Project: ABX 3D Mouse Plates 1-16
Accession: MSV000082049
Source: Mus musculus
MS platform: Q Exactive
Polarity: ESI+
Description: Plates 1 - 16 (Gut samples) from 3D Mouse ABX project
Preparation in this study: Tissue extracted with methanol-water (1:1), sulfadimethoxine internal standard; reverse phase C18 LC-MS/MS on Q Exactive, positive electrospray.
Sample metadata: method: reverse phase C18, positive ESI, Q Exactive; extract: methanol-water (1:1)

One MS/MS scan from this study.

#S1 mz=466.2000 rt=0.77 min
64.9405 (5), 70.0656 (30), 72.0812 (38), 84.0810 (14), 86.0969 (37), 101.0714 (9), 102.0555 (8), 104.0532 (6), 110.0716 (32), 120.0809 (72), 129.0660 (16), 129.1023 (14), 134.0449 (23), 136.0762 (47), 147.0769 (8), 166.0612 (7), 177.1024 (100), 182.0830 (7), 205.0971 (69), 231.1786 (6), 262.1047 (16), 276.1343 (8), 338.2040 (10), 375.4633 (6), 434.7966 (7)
Ion formula probably C25H28N3O6+. The call may need more than this one scan.
Possible structures for C25H27N3O6 [M+H]+ (probability): Uroerythrin, C=CC1=C(C)C(=O)N=C1C=c1[nH]c(=Cc2[nH]c(O)c(C)c2CCC(=O)O)c(CCC(=O)O)c1C, p=15% | C=CC1=C(C)C(=Cc2[nH]c(C=C3NC(=O)C(C)=C3CCC(=O)O)c(CCC(=O)O)c2C)NC1=O, p=12% | not listed, p=73%
Annotated peaks: m/z 70.0656 C4H8N+ | m/z 72.0812 C4H10N+ | m/z 84.0810 C5H10N+ | m/z 86.0969 C5H12N+ | m/z 101.0714 C4H9N2O+ | m/z 102.0555 C4H8NO2+ | m/z 110.0716 C5H8N3+ | m/z 120.0809 C8H10N+ | m/z 129.0660 C5H9N2O2+ | m/z 129.1023 C6H13N2O+ | m/z 134.0449 C4H8NO4+ | m/z 136.0762 C8H10NO+ | m/z 147.0769 C5H11N2O3+ | m/z 166.0612 C7H8N3O2+ | m/z 177.1024 C10H13N2O+ | m/z 205.0971 C11H13N2O2+ | m/z 262.1047 C9H16N3O6+ | m/z 276.1343 C14H18N3O3+
